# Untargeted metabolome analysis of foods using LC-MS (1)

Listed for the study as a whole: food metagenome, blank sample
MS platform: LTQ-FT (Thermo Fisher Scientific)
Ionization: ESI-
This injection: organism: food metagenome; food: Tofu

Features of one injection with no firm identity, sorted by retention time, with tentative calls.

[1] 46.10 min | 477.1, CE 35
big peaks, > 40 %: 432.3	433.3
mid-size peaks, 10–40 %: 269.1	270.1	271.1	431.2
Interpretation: Ion formula probably C22H21O12-.

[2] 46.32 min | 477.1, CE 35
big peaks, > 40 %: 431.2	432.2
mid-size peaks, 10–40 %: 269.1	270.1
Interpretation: Ion formula probably C22H21O12-.

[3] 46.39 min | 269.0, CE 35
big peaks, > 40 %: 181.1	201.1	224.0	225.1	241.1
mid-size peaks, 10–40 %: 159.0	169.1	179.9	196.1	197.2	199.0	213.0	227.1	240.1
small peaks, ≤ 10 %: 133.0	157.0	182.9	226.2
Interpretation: Ion formula probably C15H9O5-.

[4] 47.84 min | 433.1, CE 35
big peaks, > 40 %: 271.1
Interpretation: Ion formula probably C21H21O10-. A better scan would help confirm this.

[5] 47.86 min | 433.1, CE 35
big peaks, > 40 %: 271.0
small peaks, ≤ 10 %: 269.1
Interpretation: Ion formula probably C21H21O10-. Estimated probability 0.89.

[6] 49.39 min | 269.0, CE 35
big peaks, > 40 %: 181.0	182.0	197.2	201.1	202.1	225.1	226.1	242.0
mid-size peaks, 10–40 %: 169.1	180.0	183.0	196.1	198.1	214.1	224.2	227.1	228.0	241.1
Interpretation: Ion formula probably C15H9O5-.

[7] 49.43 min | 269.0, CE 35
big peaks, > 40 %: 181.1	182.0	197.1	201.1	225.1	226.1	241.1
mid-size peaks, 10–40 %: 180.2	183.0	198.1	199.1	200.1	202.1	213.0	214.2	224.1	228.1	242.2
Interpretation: Ion formula probably C15H9O5-.

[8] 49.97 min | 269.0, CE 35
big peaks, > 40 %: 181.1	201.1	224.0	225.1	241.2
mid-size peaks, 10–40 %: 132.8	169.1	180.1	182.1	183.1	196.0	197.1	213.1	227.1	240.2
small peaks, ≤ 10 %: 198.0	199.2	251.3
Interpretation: Ion formula probably C15H9O5-.

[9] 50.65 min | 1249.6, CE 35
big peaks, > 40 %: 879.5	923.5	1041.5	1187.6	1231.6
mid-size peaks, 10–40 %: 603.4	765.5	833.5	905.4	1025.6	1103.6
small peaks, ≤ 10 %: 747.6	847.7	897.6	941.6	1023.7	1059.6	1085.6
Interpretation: Ion formula probably C60H97O27-. Estimated probability 0.54.

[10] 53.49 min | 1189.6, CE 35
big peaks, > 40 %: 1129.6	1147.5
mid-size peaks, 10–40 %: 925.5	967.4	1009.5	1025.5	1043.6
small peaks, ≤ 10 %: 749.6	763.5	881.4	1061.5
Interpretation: Ion formula probably C57H89O26-. Estimated probability 0.52.

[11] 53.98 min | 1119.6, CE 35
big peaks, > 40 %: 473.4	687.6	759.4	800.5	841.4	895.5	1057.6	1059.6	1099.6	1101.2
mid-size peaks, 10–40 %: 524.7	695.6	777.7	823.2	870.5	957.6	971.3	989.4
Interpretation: Ion formula probably C54H87O24-.

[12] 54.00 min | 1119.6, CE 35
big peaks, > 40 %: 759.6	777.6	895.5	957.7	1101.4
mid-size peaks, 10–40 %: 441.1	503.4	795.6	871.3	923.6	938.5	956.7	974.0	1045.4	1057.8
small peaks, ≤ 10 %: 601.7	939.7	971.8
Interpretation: Ion formula probably C54H87O24-.

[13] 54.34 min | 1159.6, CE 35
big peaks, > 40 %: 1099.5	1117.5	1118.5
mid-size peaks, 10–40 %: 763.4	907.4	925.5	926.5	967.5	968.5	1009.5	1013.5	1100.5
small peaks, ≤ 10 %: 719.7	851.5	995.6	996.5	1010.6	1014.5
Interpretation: Ion formula probably C56H87O25-. Estimated probability 0.56.

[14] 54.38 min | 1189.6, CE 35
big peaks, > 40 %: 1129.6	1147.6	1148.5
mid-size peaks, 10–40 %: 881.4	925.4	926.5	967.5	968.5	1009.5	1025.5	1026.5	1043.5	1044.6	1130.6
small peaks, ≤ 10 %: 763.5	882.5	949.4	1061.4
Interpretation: Ion formula probably C57H89O26-. Estimated probability 0.54.

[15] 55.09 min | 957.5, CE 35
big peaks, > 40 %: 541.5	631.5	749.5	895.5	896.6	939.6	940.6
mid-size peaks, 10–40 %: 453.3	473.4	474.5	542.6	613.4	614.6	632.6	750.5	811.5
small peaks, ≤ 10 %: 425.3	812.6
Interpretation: Ion formula probably C48H77O19-.
